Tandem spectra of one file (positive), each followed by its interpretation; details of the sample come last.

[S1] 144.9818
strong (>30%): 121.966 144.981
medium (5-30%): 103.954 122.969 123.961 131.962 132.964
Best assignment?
Likely inorganic or metal-containing ion. tR 560 s.

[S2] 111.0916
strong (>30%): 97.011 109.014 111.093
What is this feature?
Ion formula probably C6H11N2+. This scan alone may not settle the call. tR 566 s.

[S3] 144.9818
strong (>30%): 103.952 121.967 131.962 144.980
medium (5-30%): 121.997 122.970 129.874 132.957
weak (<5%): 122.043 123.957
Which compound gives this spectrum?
Probably not a sample metabolite as such: iron adduct ion, FeC3H7NO2+. tR 559 s.

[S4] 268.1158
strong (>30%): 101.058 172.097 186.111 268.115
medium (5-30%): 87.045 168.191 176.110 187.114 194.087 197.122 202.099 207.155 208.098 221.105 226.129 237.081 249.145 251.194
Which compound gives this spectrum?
Ion formula probably C11H19NNaO5+. tR 565 s.

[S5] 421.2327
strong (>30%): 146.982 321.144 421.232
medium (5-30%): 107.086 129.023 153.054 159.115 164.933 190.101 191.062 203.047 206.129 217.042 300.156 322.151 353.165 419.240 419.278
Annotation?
Ion formula probably C18H39NaO7P+. This scan alone may not settle the call. tR 567 s.

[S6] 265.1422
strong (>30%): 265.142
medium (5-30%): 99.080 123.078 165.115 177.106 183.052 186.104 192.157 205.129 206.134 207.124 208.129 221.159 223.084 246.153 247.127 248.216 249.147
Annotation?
Ion formula probably C15H21O4+. The call may need more than this one scan. tR 565 s.

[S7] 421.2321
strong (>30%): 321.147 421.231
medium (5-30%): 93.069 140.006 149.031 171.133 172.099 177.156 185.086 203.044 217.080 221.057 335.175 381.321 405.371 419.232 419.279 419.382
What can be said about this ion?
Ion formula probably C18H39NaO7P+. tR 559 s.

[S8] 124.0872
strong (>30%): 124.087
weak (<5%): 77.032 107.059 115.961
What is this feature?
Ion formula C6H10N3+; adduct and structure open. This scan alone may not settle the call. tR 567 s.

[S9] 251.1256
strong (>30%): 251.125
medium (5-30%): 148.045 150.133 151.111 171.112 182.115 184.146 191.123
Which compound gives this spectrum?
Ion formula probably C12H20NaO4+. This scan alone may not settle the call. tR 565 s.

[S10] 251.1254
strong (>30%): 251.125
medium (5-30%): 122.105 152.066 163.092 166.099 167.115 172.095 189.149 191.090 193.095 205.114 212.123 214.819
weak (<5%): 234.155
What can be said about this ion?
Ion formula probably C12H20NaO4+. This scan alone may not settle the call. tR 563 s.

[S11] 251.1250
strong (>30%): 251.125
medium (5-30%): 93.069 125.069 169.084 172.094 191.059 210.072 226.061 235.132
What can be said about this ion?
Ion formula probably C12H20NaO4+. This scan alone may not settle the call. tR 562 s.

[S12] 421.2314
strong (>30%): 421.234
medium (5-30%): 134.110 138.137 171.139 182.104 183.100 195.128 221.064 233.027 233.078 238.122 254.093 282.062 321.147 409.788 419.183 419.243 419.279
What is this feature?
Ion formula probably C18H39NaO7P+. This scan alone may not settle the call. tR 570 s.

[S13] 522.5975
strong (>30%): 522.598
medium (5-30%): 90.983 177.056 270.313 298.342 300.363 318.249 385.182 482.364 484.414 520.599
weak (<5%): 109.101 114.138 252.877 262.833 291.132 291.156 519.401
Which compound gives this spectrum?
Ion formula probably C36H76N+. tR 565 s.

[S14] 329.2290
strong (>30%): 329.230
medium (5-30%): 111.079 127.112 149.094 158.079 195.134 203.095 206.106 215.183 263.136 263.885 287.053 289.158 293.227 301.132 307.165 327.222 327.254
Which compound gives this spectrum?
Low-mass fragments fit 127.112 C8H15O+. Formula: undetermined. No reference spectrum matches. tR 569 s.

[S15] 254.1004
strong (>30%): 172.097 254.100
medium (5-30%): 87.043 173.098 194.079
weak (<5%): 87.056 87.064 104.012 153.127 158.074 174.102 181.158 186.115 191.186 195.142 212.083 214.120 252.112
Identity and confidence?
[M+Na]+ of C10H17NO5; best candidate, uncertain: 2-[acetyl(2-acetyloxyethyl)amino]ethyl acetate, CC(=O)OCCN(CCOC(C)=O)C(C)=O. Class: Carboxylic acids and derivatives. This scan alone may not settle the call. tR 567 s.
Assigned peaks: 87.043 C4H7O2+; 172.097 C8H14NO3+; 194.079 C8H13NNaO3+; 254.100 C10H17NNaO5+ precursor
Structure candidates for C10H17NO5 [M+Na]+, most likely first: 2-[acetyl(2-acetyloxyethyl)amino]ethyl acetate, CC(=O)OCCN(CCOC(C)=O)C(C)=O (51%); none of these (49%)

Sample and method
Listed for the study as a whole: Homo sapiens, environmental samples
Acquired on: maXis
Preparation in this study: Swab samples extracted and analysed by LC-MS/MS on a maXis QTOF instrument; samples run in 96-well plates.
Sample: material: house wall surface
Project: Amazon skin and environmental samples
